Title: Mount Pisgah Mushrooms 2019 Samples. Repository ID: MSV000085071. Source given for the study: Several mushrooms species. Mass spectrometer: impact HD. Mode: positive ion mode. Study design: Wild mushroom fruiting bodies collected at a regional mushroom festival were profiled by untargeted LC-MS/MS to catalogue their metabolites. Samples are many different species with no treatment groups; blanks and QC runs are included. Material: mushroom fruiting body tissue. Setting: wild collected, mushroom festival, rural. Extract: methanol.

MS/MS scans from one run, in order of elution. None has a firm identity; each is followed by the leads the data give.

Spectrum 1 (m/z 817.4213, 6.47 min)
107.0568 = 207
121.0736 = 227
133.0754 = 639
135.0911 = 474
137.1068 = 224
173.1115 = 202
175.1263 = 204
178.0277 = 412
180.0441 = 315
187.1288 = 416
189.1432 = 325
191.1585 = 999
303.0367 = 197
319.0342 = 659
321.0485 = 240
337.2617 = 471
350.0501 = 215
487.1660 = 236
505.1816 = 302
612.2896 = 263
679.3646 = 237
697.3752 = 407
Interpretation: Small ions: 137.1068 C8H13N2+, 135.0911 C8H11N2+, 133.0754 C8H9N2+.

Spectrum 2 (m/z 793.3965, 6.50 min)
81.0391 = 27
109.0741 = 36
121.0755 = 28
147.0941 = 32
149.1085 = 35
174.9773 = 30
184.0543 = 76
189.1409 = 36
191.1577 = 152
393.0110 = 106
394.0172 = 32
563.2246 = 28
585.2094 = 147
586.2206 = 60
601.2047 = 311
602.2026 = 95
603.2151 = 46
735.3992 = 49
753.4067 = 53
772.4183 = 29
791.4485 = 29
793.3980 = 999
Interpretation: Small ions: 121.0755 C7H9N2+.

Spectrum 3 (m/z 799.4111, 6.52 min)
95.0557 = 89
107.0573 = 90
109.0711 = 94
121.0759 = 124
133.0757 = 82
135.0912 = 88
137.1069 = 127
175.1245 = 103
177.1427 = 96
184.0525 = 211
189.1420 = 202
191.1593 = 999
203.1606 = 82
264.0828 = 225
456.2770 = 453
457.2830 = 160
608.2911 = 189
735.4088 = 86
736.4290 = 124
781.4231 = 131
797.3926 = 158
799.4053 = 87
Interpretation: Small ions: 137.1069 C8H13N2+, 135.0912 C8H11N2+, 133.0757 C8H9N2+, 121.0759 C7H9N2+.

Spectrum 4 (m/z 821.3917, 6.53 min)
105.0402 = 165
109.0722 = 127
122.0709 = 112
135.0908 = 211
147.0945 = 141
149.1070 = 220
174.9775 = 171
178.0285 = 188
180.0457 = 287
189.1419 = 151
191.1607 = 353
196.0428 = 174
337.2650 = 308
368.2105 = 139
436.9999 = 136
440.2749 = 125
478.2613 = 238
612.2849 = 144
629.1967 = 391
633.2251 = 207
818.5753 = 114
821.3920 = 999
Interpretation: Small ions: 149.1070 C9H13N2+, 122.0709 C6H8N3+.

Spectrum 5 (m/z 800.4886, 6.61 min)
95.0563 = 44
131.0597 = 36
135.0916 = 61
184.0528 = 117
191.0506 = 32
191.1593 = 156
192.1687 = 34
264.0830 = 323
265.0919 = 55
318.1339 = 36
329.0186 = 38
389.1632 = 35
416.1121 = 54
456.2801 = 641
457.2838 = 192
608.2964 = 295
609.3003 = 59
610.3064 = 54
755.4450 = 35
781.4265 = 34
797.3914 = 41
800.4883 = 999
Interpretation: Small ions: 135.0916 C8H11N2+, 131.0597 C8H7N2+.

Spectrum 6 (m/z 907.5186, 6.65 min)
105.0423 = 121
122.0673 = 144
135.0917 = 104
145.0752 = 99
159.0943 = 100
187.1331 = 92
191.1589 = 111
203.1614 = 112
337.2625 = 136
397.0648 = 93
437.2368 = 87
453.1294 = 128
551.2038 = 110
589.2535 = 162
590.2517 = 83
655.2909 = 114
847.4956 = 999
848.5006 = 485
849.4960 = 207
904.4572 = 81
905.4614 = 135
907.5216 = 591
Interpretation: Precursor loses C2H4O2 to 847.4956. Small ions: 145.0752 C9H9N2+, 135.0917 C8H11N2+.

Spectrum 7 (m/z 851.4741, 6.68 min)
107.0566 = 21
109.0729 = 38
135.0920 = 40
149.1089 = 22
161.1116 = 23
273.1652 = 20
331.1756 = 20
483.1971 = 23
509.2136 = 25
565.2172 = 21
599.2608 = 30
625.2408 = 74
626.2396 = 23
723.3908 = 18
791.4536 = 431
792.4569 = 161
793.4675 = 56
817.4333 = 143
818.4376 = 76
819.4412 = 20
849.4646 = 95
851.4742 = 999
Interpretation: Best ion formula, uncertain: C51H64N4NaO6+. Estimated probability 0.58.
Fragment ions: 135.0920: C8H11N2+; 273.1652: C21H21+; 483.1971: C34H27O3+; 599.2608: C35H36N4NaO4+; 625.2408: C36H34N4NaO5+; 851.4742: C51H64N4NaO6+ precursor

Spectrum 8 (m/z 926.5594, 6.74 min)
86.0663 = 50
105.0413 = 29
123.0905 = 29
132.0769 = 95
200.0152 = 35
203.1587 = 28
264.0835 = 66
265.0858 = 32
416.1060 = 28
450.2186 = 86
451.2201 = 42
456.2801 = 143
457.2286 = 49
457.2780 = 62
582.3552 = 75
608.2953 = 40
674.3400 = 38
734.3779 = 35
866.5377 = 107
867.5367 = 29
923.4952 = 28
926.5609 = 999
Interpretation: Precursor loses C2H4O2 to 866.5377.

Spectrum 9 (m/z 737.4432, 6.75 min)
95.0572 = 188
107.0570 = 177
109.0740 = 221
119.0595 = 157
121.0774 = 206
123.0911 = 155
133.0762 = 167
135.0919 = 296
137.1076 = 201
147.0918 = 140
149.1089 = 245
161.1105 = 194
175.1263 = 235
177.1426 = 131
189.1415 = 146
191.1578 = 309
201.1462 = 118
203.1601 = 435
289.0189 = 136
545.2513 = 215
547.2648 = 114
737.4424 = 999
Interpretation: Small ions: 147.0918 C9H11N2+, 137.1076 C8H13N2+, 135.0919 C8H11N2+, 133.0762 C8H9N2+, 123.0911 C7H11N2+.

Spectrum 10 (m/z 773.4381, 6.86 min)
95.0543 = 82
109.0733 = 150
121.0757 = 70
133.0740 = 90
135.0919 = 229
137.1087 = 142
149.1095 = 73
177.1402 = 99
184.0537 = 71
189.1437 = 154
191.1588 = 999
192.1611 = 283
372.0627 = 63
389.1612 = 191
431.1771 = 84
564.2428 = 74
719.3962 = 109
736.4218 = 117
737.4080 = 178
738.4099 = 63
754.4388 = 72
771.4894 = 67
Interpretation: Small ions: 135.0919 C8H11N2+, 121.0757 C7H9N2+.

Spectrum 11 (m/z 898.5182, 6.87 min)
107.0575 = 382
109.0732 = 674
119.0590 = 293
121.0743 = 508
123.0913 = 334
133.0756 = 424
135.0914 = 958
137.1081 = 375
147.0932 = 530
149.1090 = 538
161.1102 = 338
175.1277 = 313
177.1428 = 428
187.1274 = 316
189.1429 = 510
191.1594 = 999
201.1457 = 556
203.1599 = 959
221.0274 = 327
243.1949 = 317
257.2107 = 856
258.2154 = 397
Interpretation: Small ions: 137.1081 C8H13N2+, 135.0914 C8H11N2+, 133.0756 C8H9N2+, 123.0913 C7H11N2+.
